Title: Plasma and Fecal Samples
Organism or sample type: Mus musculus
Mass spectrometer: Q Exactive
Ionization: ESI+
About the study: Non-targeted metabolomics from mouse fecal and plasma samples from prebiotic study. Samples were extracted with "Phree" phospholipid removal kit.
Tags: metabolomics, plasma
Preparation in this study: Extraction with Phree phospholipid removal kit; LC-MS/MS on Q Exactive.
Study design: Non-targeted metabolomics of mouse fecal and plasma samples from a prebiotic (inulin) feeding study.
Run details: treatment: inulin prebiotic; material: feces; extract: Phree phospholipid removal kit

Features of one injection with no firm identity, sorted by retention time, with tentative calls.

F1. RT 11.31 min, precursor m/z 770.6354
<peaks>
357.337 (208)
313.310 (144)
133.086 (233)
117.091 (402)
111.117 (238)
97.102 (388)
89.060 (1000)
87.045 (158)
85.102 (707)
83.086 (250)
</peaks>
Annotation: Tentative composition C41H88NO11+. (p = 0.57).
Assigned peaks: 357.337 = C22H45O3+ | 313.310 = C20H41O2+ | 117.091 = C6H13O2+ | 111.117 = C8H15+ | 97.102 = C7H13+ | 87.045 = C4H7O2+ | 85.102 = C6H13+ | 83.086 = C6H11+

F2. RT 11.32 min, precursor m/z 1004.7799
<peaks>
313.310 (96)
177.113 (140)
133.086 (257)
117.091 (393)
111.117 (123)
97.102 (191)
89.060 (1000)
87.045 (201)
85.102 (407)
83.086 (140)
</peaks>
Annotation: Low-mass fragments fit 133.086 C6H13O3+, 117.091 C6H13O2+, 111.117 C8H15+, 97.102 C7H13+, 89.060 C4H9O2+, 87.045 C4H7O2+, 85.102 C6H13+, 83.086 C6H11+. Possible markers: 133.086 (polyethylene glycol unit), 89.060 (polyethylene glycol unit). Formula: undetermined. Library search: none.

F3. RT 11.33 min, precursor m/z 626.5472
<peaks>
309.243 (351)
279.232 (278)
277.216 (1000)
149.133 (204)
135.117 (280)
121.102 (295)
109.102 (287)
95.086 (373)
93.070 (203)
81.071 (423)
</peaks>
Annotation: Low-mass fragments fit 149.133 C11H17+, 135.117 C10H15+, 121.102 C9H13+, 109.102 C8H13+, 95.086 C7H11+, 93.070 C7H9+, 81.071 C6H9+. Candidate ion formulas, none certain: C36H72N3O5+ 0.15. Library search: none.

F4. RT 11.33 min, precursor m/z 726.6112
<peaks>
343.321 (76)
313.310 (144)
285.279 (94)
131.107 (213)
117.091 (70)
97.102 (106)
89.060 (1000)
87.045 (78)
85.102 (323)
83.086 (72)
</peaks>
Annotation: Low-mass fragments fit 131.107 C7H15O2+, 117.091 C6H13O2+, 97.102 C7H13+, 89.060 C4H9O2+, 87.045 C4H7O2+, 85.102 C6H13+, 83.086 C6H11+. Possible markers: 89.060 (polyethylene glycol unit). Formula: undetermined. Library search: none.

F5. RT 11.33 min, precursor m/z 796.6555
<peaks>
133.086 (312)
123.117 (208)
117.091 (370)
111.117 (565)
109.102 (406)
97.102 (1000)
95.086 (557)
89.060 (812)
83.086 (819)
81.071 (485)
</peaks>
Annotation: Tentative composition C43H90NO11+. Another ion of the same compound would help confirm this. (p = 0.55).
Assigned peaks: 123.117 = C9H15+ | 117.091 = C6H13O2+ | 111.117 = C8H15+ | 109.102 = C8H13+ | 97.102 = C7H13+ | 95.086 = C7H11+ | 83.086 = C6H11+ | 81.071 = C6H9+

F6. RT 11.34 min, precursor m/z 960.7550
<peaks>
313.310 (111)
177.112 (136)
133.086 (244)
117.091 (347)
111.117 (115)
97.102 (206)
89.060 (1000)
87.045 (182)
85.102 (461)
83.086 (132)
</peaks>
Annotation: Tentative composition C50H106NO15+. (p = 0.56).
Assigned peaks: 313.310 = C20H41O2+ | 177.112 = C8H17O4+ | 133.086 = C6H13O3+ | 117.091 = C6H13O2+ | 111.117 = C8H15+ | 97.102 = C7H13+ | 89.060 = C4H9O2+ | 87.045 = C4H7O2+ | 85.102 = C6H13+ | 83.086 = C6H11+

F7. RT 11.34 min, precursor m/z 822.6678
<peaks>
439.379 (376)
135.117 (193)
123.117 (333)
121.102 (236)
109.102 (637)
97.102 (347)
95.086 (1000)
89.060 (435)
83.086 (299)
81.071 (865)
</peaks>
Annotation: Low-mass fragments fit 135.117 C10H15+, 123.117 C9H15+, 121.102 C9H13+, 109.102 C8H13+, 97.102 C7H13+, 95.086 C7H11+, 89.060 C4H9O2+, 83.086 C6H11+, 81.071 C6H9+. Possible markers: 89.060 (polyethylene glycol unit). Formula: undetermined. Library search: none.

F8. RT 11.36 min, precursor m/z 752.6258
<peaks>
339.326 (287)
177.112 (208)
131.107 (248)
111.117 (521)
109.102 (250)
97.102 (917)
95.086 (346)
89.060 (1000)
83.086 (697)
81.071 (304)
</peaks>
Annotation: Low-mass fragments fit 131.107 C7H15O2+, 111.117 C8H15+, 109.102 C8H13+, 97.102 C7H13+, 95.086 C7H11+, 89.060 C4H9O2+, 83.086 C6H11+, 81.071 C6H9+. Possible markers: 89.060 (polyethylene glycol unit). Candidate ion formulas, none certain: C41H86NO10+ 0.34. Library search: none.

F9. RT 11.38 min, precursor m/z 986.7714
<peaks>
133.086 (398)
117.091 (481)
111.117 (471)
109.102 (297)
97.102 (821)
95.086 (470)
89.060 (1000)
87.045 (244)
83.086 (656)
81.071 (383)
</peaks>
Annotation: Low-mass fragments fit 133.086 C6H13O3+, 117.091 C6H13O2+, 111.117 C8H15+, 109.102 C8H13+, 97.102 C7H13+, 95.086 C7H11+, 89.060 C4H9O2+, 87.045 C4H7O2+, 83.086 C6H11+, 81.071 C6H9+. Possible markers: 133.086 (polyethylene glycol unit), 89.060 (polyethylene glycol unit). Formula: undetermined. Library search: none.

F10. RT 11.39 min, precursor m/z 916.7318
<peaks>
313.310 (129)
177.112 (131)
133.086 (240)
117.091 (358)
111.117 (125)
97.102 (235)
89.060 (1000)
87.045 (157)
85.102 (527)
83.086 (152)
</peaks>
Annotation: Low-mass fragments fit 133.086 C6H13O3+, 117.091 C6H13O2+, 111.117 C8H15+, 97.102 C7H13+, 89.060 C4H9O2+, 87.045 C4H7O2+, 85.102 C6H13+, 83.086 C6H11+. Possible markers: 133.086 (polyethylene glycol unit), 89.060 (polyethylene glycol unit). Formula: undetermined. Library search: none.

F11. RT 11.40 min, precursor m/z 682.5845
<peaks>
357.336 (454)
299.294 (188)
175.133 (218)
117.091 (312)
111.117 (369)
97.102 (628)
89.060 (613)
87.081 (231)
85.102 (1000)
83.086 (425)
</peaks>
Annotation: Tentative composition C37H80NO9+. (p = 0.56).
Assigned peaks: 357.336 = C22H45O3+ | 299.294 = C19H39O2+ | 175.133 = C9H19O3+ | 117.091 = C6H13O2+ | 111.117 = C8H15+ | 97.102 = C7H13+ | 87.081 = C5H11O+ | 85.102 = C6H13+ | 83.086 = C6H11+

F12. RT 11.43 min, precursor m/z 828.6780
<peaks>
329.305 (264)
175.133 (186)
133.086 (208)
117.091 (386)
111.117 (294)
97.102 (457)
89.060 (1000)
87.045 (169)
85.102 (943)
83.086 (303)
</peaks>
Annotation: Likely formula C44H90O12 ([M+NH4]+, ion C44H94NO12+). (p = 0.71).
Assigned peaks: 329.305 = C20H41O3+ | 175.133 = C9H19O3+ | 117.091 = C6H13O2+ | 111.117 = C8H15+ | 97.102 = C7H13+ | 87.045 = C4H7O2+ | 85.102 = C6H13+ | 83.086 = C6H11+

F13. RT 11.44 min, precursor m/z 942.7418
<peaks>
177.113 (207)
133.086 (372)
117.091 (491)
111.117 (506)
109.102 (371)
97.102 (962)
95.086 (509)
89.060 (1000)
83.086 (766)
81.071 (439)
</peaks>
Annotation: Low-mass fragments fit 133.086 C6H13O3+, 117.091 C6H13O2+, 111.117 C8H15+, 109.102 C8H13+, 97.102 C7H13+, 95.086 C7H11+, 89.060 C4H9O2+, 83.086 C6H11+, 81.071 C6H9+. Possible markers: 133.086 (polyethylene glycol unit), 89.060 (polyethylene glycol unit). Formula: undetermined. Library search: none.

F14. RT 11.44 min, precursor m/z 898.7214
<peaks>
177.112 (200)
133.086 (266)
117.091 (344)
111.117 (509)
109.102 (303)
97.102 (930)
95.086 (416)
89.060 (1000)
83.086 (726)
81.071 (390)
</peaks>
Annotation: Low-mass fragments fit 133.086 C6H13O3+, 117.091 C6H13O2+, 111.117 C8H15+, 109.102 C8H13+, 97.102 C7H13+, 95.086 C7H11+, 89.060 C4H9O2+, 83.086 C6H11+, 81.071 C6H9+. Possible markers: 133.086 (polyethylene glycol unit), 89.060 (polyethylene glycol unit). Formula: undetermined. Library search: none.

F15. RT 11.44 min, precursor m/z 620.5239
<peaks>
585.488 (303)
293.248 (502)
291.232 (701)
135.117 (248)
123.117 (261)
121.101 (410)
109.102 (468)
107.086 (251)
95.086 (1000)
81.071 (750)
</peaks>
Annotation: Tentative composition C38H70NO5+.
Assigned peaks: 585.488 = C38H65O4+ loss of H2O + NH3 | 293.248 = C19H33O2+ | 291.232 = C19H31O2+ | 135.117 = C10H15+ | 123.117 = C9H15+ | 121.101 = C9H13+ | 109.102 = C8H13+ | 107.086 = C8H11+ | 95.086 = C7H11+ | 81.071 = C6H9+

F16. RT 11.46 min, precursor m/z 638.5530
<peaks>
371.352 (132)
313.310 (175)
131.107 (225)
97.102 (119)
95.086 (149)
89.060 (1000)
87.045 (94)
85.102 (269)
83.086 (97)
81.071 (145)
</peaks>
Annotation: Low-mass fragments fit 131.107 C7H15O2+, 97.102 C7H13+, 95.086 C7H11+, 89.060 C4H9O2+, 87.045 C4H7O2+, 85.102 C6H13+, 83.086 C6H11+, 81.071 C6H9+. Possible markers: 89.060 (polyethylene glycol unit). Candidate ion formulas, none certain: C42H72NO3+ 0.26. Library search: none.

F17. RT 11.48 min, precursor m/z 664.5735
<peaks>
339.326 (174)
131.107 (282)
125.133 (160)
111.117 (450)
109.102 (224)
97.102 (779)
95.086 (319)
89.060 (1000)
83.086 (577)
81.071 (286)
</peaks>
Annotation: Low-mass fragments fit 131.107 C7H15O2+, 125.133 C9H17+, 111.117 C8H15+, 109.102 C8H13+, 97.102 C7H13+, 95.086 C7H11+, 89.060 C4H9O2+, 83.086 C6H11+, 81.071 C6H9+. Possible markers: 89.060 (polyethylene glycol unit). Candidate ion formulas, none certain: C37H78NO8+ 0.42. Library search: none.

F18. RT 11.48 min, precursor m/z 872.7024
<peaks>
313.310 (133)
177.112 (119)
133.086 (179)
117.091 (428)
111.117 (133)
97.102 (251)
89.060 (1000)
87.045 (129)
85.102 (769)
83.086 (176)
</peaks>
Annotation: Tentative composition C46H98NO13+. (p = 0.58).
Assigned peaks: 313.310 = C20H41O2+ | 117.091 = C6H13O2+ | 111.117 = C8H15+ | 97.102 = C7H13+ | 87.045 = C4H7O2+ | 85.102 = C6H13+ | 83.086 = C6H11+
Ranked candidates for C46H94O13 [M+NH4]+: CCCCCCCCCCCCCOCC(C)OCC(C)OCC(C)OCC(C)OCC(C)OCC(C)OCC(C)OCC(C)OCC(C)OCCOCCOCCO (in silico) (0.15) | none of these (0.85)

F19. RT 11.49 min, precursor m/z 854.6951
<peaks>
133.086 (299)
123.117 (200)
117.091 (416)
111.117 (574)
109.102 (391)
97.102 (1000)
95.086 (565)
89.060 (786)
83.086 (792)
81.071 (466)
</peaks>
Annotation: Tentative composition C46H96NO12+. Another ion of the same compound would help confirm this. (p = 0.61).
Assigned peaks: 123.117 = C9H15+ | 117.091 = C6H13O2+ | 111.117 = C8H15+ | 109.102 = C8H13+ | 97.102 = C7H13+ | 95.086 = C7H11+ | 83.086 = C6H11+ | 81.071 = C6H9+

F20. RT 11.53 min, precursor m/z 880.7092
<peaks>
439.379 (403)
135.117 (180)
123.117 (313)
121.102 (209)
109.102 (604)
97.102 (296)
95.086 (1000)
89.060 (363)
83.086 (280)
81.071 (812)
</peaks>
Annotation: Low-mass fragments fit 135.117 C10H15+, 123.117 C9H15+, 121.102 C9H13+, 109.102 C8H13+, 97.102 C7H13+, 95.086 C7H11+, 89.060 C4H9O2+, 83.086 C6H11+, 81.071 C6H9+. Possible markers: 89.060 (polyethylene glycol unit). Formula: undetermined. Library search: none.

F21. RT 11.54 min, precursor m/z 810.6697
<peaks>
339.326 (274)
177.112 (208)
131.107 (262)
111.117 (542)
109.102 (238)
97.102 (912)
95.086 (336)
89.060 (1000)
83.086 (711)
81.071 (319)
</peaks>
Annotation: Low-mass fragments fit 131.107 C7H15O2+, 111.117 C8H15+, 109.102 C8H13+, 97.102 C7H13+, 95.086 C7H11+, 89.060 C4H9O2+, 83.086 C6H11+, 81.071 C6H9+. Possible markers: 89.060 (polyethylene glycol unit). Formula: undetermined. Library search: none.

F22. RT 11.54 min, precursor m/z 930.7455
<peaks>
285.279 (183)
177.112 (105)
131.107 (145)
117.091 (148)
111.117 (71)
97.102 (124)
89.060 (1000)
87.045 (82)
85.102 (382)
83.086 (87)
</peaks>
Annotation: Tentative composition C49H104NO14+. (p = 0.81).
Assigned peaks: 285.279 = C18H37O2+ | 131.107 = C7H15O2+ | 117.091 = C6H13O2+ | 111.117 = C8H15+ | 97.102 = C7H13+ | 87.045 = C4H7O2+ | 85.102 = C6H13+ | 83.086 = C6H11+

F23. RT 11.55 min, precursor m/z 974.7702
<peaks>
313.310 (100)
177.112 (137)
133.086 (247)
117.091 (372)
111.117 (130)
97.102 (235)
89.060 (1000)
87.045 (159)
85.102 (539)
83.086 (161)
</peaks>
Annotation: Low-mass fragments fit 133.086 C6H13O3+, 117.091 C6H13O2+, 111.117 C8H15+, 97.102 C7H13+, 89.060 C4H9O2+, 87.045 C4H7O2+, 85.102 C6H13+, 83.086 C6H11+. Possible markers: 133.086 (polyethylene glycol unit), 89.060 (polyethylene glycol unit). Formula: undetermined. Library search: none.

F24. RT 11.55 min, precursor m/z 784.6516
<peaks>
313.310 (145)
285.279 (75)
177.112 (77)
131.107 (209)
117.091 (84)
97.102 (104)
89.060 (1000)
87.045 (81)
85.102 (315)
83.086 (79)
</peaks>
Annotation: Tentative composition C42H90NO11+. (p = 0.60).
Assigned peaks: 313.310 = C20H41O2+ | 285.279 = C18H37O2+ | 131.107 = C7H15O2+ | 117.091 = C6H13O2+ | 97.102 = C7H13+ | 87.045 = C4H7O2+ | 85.102 = C6H13+ | 83.086 = C6H11+

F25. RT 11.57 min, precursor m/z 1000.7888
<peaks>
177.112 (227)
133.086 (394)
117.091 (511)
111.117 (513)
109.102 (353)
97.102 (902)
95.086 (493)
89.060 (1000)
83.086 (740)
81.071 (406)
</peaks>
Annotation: Tentative composition C53H110NO15+. Another ion of the same compound would help confirm this. (p = 0.66).
Assigned peaks: 117.091 = C6H13O2+ | 111.117 = C8H15+ | 109.102 = C8H13+ | 97.102 = C7H13+ | 95.086 = C7H11+ | 83.086 = C6H11+ | 81.071 = C6H9+

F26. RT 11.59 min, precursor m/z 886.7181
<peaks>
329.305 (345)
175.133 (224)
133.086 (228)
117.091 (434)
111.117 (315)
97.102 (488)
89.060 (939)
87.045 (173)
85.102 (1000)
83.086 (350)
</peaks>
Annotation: Tentatively CCCCCCCCCCCCCCCCCCOCCOCCOCCOCCOCCOCCOCCOCCOCCOCCOCCOCCOCCCCC or a related isomer (C47H96O13, [M+NH4]+). Likely class: Organooxygen compounds. (p = 0.51).
Assigned peaks: 329.305 = C20H41O3+ | 175.133 = C9H19O3+ | 117.091 = C6H13O2+ | 111.117 = C8H15+ | 97.102 = C7H13+ | 87.045 = C4H7O2+ | 85.102 = C6H13+ | 83.086 = C6H11+

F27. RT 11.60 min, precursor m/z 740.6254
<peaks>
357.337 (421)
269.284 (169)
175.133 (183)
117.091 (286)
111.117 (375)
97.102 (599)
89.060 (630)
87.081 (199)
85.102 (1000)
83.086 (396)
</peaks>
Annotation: Likely formula C40H82O10 ([M+NH4]+, ion C40H86NO10+). (p = 0.80).
Assigned peaks: 357.337 = C22H45O3+ | 269.284 = C18H37O+ | 175.133 = C9H19O3+ | 117.091 = C6H13O2+ | 111.117 = C8H15+ | 97.102 = C7H13+ | 87.081 = C5H11O+ | 85.102 = C6H13+ | 83.086 = C6H11+

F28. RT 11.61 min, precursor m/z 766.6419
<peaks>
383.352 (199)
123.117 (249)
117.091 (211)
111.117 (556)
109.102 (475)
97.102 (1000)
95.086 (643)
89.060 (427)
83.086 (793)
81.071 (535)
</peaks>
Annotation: Low-mass fragments fit 123.117 C9H15+, 117.091 C6H13O2+, 111.117 C8H15+, 109.102 C8H13+, 97.102 C7H13+, 95.086 C7H11+, 89.060 C4H9O2+, 83.086 C6H11+, 81.071 C6H9+. Possible markers: 89.060 (polyethylene glycol unit). Formula: undetermined. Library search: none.

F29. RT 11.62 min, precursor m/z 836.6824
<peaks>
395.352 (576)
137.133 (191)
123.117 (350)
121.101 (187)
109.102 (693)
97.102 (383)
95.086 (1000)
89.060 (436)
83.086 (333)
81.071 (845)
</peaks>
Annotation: Low-mass fragments fit 137.133 C10H17+, 123.117 C9H15+, 121.101 C9H13+, 109.102 C8H13+, 97.102 C7H13+, 95.086 C7H11+, 89.060 C4H9O2+, 83.086 C6H11+, 81.071 C6H9+. Possible markers: 89.060 (polyethylene glycol unit). Formula: undetermined. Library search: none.

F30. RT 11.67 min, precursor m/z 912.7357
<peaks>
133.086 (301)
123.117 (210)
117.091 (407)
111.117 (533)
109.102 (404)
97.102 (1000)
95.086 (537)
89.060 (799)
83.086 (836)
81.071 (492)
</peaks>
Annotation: Tentative composition C49H102NO13+. Another ion of the same compound would help confirm this. (p = 0.76).
Assigned peaks: 123.117 = C9H15+ | 117.091 = C6H13O2+ | 111.117 = C8H15+ | 109.102 = C8H13+ | 97.102 = C7H13+ | 95.086 = C7H11+ | 83.086 = C6H11+ | 81.071 = C6H9+

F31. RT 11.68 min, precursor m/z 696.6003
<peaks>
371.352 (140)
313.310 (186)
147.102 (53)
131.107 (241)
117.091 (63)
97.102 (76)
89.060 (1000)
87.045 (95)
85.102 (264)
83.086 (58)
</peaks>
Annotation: Likely formula C38H78O9 ([M+NH4]+, ion C38H82NO9+). This scan alone may not settle the call. (p = 0.80).
Assigned peaks: 371.352 = C23H47O3+ | 313.310 = C20H41O2+ | 147.102 = C7H15O3+ | 131.107 = C7H15O2+ | 117.091 = C6H13O2+ | 97.102 = C7H13+ | 87.045 = C4H7O2+ | 85.102 = C6H13+ | 83.086 = C6H11+
Ranked candidates for C38H78O9 [M+NH4]+: CCCCCCCCCCCCCCOCC(C)OCC(C)OCC(C)OCC(C)OCC(C)OCC(C)OCC(C)OCC(C)O (in silico) (0.14) | none of these (0.86)

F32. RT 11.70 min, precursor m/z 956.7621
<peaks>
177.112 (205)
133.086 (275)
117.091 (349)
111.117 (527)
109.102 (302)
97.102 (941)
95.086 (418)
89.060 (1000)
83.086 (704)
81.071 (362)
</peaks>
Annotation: Tentative composition C51H106NO14+. (p = 0.51).
Assigned peaks: 117.091 = C6H13O2+ | 111.117 = C8H15+ | 109.102 = C8H13+ | 97.102 = C7H13+ | 95.086 = C7H11+ | 83.086 = C6H11+ | 81.071 = C6H9+

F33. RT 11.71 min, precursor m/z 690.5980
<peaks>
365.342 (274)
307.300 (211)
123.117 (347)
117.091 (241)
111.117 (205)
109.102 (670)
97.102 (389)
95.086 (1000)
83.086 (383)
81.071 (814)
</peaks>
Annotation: Low-mass fragments fit 123.117 C9H15+, 117.091 C6H13O2+, 111.117 C8H15+, 109.102 C8H13+, 97.102 C7H13+, 95.086 C7H11+, 83.086 C6H11+, 81.071 C6H9+. Formula: undetermined. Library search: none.

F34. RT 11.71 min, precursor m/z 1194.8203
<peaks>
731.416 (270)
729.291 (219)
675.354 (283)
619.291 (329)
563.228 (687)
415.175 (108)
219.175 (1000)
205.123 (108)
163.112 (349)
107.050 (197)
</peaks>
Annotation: Likely Antioxidant 1010, CC(C)(C)c1cc(CCC(=O)OCC(COC(=O)CCc2cc(C(C)(C)C)c(O)c(C(C)(C)C)c2)(COC(=O)CCc2cc(C(C)(C)C)c(O)c(C(C)(C)C)c2)COC(=O)CCc2cc(C(C)(C)C)c(O)c(C(C)(C)C)c2)cc(C(C)(C)C)c1O (C73H108O12, [M+NH4]+). (p = 0.85).
Assigned peaks: 731.416 = C44H59O9+ | 729.291 = C41H45O12+ | 675.354 = C40H51O9+ | 415.175 = C23H27O7+ | 219.175 = C15H23O+ (piece *Cc1cc(C(C)(C)C)c(O)c(C(C)(C)C)c1) | 205.123 = C13H17O2+ | 163.112 = C11H15O+ | 107.050 = C7H7O+ hydroxybenzyl
Ranked candidates for C73H108O12 [M+NH4]+: Antioxidant 1010, CC(C)(C)c1cc(CCC(=O)OCC(COC(=O)CCc2cc(C(C)(C)C)c(O)c(C(C)(C)C)c2)(COC(=O)CCc2cc(C(C)(C)C)c(O)c(C(C)(C)C)c2)COC(=O)CCc2cc(C(C)(C)C)c(O)c(C(C)(C)C)c2)cc(C(C)(C)C)c1O (0.85) | none of these (0.15)
